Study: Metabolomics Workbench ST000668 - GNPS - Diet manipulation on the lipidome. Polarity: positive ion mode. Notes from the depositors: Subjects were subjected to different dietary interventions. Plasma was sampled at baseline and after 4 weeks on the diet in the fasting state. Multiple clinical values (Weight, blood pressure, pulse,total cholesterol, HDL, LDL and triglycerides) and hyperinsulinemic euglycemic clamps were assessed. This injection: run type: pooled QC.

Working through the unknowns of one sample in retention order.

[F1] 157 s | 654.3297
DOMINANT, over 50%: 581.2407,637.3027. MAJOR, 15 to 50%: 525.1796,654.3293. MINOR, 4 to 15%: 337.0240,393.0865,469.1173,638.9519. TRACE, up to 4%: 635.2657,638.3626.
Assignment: Tentatively CC(C)(C)c1ccc(OP2(=O)OCC3(CO2)COP(=O)(Oc2ccc(C(C)(C)C)cc2C(C)(C)C)OC3)c(C(C)(C)C)c1 (C33H50O8P2, [M+NH4]+). Estimated probability 0.63.
Annotated peaks: 654.3293 = C33H54NO8P2+ precursor; 637.3027 = C33H51O8P2+ loss of NH3; 581.2407 = C29H43O8P2+ loss of C4H11N; 525.1796 = C25H35O8P2+; 469.1173 = C21H27O8P2+; 393.0865 = C15H23O8P2+
Ranked candidates for C33H50O8P2 [M+NH4]+: 63% CC(C)(C)c1ccc(OP2(=O)OCC3(CO2)COP(=O)(Oc2ccc(C(C)(C)C)cc2C(C)(C)C)OC3)c(C(C)(C)C)c1; 37% something else

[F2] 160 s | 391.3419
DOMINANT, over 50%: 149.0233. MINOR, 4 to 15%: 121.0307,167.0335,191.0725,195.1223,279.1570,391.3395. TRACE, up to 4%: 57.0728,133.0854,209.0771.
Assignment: Best ion formula, uncertain: C22H47O5+. This scan alone may not settle the call.

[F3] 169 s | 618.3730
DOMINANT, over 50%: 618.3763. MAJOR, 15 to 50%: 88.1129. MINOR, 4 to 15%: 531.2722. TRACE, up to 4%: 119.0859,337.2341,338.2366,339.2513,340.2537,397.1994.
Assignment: Best ion formula, uncertain: C29H58NNaO9P+. This ion alone may not settle the call. Estimated probability 0.89.
Annotated peaks: 618.3763 = C29H58NNaO9P+ precursor; 531.2722 = C24H45NaO9P+ loss of C5H13N; 119.0859 = C9H11+; 88.1129 = C5H14N+

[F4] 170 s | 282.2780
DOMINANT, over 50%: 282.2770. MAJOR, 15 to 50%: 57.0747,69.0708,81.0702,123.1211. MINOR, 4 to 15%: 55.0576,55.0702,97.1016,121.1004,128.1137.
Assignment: Ion formula C18H36NO+; adduct and structure open.

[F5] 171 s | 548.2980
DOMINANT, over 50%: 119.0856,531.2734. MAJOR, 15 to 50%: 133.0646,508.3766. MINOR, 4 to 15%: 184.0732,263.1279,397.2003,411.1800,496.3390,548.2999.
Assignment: Ion C33H42NO6+, likely [M+NH4]+ of C33H38O6; structure open. Estimated probability 0.87.
Annotated peaks: 548.2999 = C33H42NO6+ precursor; 531.2734 = C33H39O6+ loss of NH3; 411.1800 = C24H27O6+; 397.2003 = C24H29O5+; 263.1279 = C15H19O4+; 133.0646 = C9H9O+; 119.0856 = C9H11+

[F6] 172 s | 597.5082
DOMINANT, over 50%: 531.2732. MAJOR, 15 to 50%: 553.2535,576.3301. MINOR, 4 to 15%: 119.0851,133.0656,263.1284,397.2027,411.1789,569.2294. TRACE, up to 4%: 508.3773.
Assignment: Best ion formula, uncertain: C36H69O6+. This ion alone may not settle the call. Much of the strong signal is not assigned to this ion.

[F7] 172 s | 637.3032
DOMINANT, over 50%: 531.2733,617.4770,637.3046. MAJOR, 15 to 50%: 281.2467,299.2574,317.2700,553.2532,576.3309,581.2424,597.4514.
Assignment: Best ion formula, uncertain: C33H51O8P2+. This ion alone may not settle the call.

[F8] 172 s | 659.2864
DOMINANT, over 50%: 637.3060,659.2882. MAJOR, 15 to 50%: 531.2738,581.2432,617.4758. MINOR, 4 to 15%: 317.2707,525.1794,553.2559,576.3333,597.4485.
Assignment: Best ion formula, uncertain: C33H50NaO8P2+. This ion alone may not settle the call.

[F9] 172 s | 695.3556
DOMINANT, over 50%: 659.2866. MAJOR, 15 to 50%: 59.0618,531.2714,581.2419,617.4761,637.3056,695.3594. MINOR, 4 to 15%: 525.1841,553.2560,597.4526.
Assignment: Best ion formula, uncertain: C35H57N2O8P2+. This ion alone may not settle the call.

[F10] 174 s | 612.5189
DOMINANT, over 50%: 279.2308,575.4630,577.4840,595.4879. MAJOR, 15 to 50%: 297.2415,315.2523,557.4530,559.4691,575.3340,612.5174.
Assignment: Best ion formula, uncertain: C36H70NO6+. Estimated probability 0.58.
Annotated peaks: 612.5174 = C36H70NO6+ precursor; 595.4879 = C36H67O6+ loss of NH3; 577.4840 = C36H65O5+ loss of H2O + NH3; 559.4691 = C36H63O4+ loss of 2 H2O + NH3; 315.2523 = C18H35O4+; 297.2415 = C18H33O3+; 279.2308 = C18H31O2+

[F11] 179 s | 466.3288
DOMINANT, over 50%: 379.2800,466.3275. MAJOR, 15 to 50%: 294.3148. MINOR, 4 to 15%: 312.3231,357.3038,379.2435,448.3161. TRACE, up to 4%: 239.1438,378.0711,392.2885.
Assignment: Best ion formula, uncertain: C23H49NO6P+. This scan alone may not settle the call.

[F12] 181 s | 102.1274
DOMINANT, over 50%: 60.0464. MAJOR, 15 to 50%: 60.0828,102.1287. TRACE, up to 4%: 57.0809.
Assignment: Ion formula C6H16N+; adduct and structure open. Much of the strong signal is not assigned to this ion.

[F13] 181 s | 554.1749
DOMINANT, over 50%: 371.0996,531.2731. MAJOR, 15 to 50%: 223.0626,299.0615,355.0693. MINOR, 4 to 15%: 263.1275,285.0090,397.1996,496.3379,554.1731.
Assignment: Best ion formula, uncertain: C26H30FN3NaO6S+. This scan alone may not settle the call. Estimated probability 0.62.

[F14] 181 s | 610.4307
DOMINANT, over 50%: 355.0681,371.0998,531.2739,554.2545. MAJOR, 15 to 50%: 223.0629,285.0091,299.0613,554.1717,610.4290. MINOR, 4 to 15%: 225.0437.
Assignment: Best ion formula, uncertain: C34H60NO8+. This scan alone may not settle the call. Much of the strong signal is not assigned to this ion.

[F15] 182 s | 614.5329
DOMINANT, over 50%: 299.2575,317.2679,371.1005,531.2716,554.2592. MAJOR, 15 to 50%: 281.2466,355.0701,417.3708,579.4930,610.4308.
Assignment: Best ion formula, uncertain: C36H72NO6+. Much of the strong signal is not assigned to this ion.

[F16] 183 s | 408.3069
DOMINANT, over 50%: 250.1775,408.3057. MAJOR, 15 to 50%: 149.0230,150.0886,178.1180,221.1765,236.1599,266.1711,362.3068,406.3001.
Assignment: Not annotated.

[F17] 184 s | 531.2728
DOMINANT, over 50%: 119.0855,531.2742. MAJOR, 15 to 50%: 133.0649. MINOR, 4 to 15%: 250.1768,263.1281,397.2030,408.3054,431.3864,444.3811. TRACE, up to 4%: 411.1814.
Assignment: Best ion formula, uncertain: C33H39O6+. This ion alone may not settle the call. Estimated probability 0.86.
Annotated peaks: 531.2742 = C33H39O6+ precursor; 397.2030 = C24H29O5+; 263.1281 = C15H19O4+; 133.0649 = C9H9O+; 119.0855 = C9H11+

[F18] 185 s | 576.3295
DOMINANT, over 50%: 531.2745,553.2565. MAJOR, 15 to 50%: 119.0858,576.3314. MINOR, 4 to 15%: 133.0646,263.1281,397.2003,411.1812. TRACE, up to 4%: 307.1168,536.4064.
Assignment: Neutral losses: C2H7N to 531.2745. By mass alone: 119.0858 C9H11+.

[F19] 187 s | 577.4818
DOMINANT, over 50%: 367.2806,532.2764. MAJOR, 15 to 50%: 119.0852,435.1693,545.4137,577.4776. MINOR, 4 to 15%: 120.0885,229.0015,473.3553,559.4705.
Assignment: Best ion formula, uncertain: C36H65O5+. This scan alone may not settle the call. Much of the strong signal is not assigned to this ion.

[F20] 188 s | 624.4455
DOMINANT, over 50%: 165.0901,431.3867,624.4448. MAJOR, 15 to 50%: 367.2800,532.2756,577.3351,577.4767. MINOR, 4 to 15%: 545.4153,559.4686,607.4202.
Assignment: Best ion formula, uncertain: C35H62NO8+. This scan alone may not settle the call. Estimated probability 0.78.
Annotated peaks: 624.4448 = C35H62NO8+ precursor; 607.4202 = C35H59O8+ loss of NH3; 545.4153 = C34H57O5+ loss of CH5NO3; 431.3867 = C29H51O2+; 165.0901 = C10H13O2+

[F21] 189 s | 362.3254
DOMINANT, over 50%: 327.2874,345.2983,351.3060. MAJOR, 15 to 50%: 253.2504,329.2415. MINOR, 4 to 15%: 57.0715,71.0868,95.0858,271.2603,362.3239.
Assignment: Likely the lipid MG 17:0 (C20H40O4, [M+NH4]+). Estimated probability 0.79.
Annotated peaks: 362.3239 = C20H44NO4+ precursor; 345.2983 = C20H41O4+ loss of NH3; 327.2874 = C20H39O3+ loss of H2O + NH3; 253.2504 = C17H33O+; 95.0858 = C7H11+

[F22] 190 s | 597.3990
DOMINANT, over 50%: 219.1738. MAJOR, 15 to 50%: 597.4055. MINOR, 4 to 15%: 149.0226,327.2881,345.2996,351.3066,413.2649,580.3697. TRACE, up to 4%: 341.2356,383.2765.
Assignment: Tentatively Cn1c(=O)n(Cc2cc(C(C)(C)C)c(O)c(C(C)(C)C)c2)c(=O)n(Cc2cc(C(C)(C)C)c(O)c(C(C)(C)C)c2)c1=O (C34H49N3O5, [M+NH4]+). Class: Benzene and substituted derivatives. Estimated probability 0.63.
Annotated peaks: 597.4055 = C34H53N4O5+ precursor; 580.3697 = C34H50N3O5+ loss of NH3; 413.2649 = C26H37O4+; 351.3066 = C26H39+; 327.2881 = C20H39O3+; 219.1738 = C15H23O+; 149.0226 = C8H5O3+
Ranked candidates for C34H49N3O5 [M+NH4]+: 63% Cn1c(=O)n(Cc2cc(C(C)(C)C)c(O)c(C(C)(C)C)c2)c(=O)n(Cc2cc(C(C)(C)C)c(O)c(C(C)(C)C)c2)c1=O; 37% something else

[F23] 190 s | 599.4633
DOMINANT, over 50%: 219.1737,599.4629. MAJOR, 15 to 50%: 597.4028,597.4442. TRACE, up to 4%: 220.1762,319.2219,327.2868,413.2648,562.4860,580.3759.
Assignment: Best ion formula, uncertain: C36H64NaO5+. This ion alone may not settle the call. Estimated probability 0.79.
Annotated peaks: 599.4629 = C36H64NaO5+ precursor; 413.2648 = C24H38NaO4+; 327.2868 = C20H39O3+; 319.2219 = C18H32NaO3+; 219.1737 = C15H23O+

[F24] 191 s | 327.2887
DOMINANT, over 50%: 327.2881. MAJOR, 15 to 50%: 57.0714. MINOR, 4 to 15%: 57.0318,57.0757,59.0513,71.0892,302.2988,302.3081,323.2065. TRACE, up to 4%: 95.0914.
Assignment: Best ion formula, uncertain: C20H39O3+.

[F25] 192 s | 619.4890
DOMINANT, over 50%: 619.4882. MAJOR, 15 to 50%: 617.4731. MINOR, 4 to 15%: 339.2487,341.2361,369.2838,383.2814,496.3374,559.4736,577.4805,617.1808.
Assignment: Best ion formula, uncertain: C36H68NaO6+. This ion alone may not settle the call.

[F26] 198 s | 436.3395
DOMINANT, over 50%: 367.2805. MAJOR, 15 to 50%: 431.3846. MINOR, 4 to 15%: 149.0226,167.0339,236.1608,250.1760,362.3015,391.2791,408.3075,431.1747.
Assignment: Best ion formula, uncertain: C26H46NO4+. This scan alone may not settle the call. Much of the strong signal is not assigned to this ion.

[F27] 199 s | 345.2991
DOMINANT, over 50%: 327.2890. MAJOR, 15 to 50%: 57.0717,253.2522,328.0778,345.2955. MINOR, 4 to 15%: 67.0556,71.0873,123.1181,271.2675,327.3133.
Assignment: Tentatively the lipid MG 17:0 (C20H40O4, [M+H]+). This scan alone may not settle the call. Estimated probability 0.69.
Annotated peaks: 345.2955 = C20H41O4+ precursor; 327.2890 = C20H39O3+ loss of H2O; 253.2522 = C17H33O+ loss of C3H8O3

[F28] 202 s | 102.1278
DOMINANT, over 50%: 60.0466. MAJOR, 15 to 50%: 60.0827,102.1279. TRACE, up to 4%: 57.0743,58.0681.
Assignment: Best ion formula, uncertain: C6H16N+. Much of the strong signal is not assigned to this ion.

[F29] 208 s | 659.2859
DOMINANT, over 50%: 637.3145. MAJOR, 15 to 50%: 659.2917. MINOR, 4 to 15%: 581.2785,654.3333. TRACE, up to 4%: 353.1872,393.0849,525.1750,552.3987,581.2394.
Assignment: Best ion formula, uncertain: C33H50NaO8P2+. Much of the strong signal is not assigned to this ion.

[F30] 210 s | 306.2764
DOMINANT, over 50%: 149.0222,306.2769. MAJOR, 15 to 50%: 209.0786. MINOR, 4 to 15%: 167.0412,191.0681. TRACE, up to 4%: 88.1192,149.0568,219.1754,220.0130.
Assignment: Ion formula C18H37NNaO+; adduct and structure open. This ion alone may not settle the call.

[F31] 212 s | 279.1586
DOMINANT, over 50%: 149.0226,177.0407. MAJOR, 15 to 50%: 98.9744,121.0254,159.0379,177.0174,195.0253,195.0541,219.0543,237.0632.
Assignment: Ion C16H23O4+, likely [M+H]+ of C16H22O4; structure open. Much of the strong signal is not assigned to this ion.

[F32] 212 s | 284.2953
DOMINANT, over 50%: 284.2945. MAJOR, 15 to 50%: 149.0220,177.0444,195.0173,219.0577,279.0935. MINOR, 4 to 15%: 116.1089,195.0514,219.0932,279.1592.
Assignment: Ion formula C18H38NO+; adduct and structure open. Much of the strong signal is not assigned to this ion.

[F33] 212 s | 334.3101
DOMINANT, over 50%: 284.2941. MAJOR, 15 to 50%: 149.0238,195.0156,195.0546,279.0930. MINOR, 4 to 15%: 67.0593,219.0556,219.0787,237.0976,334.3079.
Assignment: Best ion formula, uncertain: C22H40NO+. This scan alone may not settle the call. Much of the strong signal is not assigned to this ion.

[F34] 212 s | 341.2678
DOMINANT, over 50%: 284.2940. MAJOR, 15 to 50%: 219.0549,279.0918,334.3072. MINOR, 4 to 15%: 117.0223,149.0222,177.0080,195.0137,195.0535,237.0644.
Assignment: Best ion formula, uncertain: C20H37O4+. This scan alone may not settle the call. Much of the strong signal is not assigned to this ion.
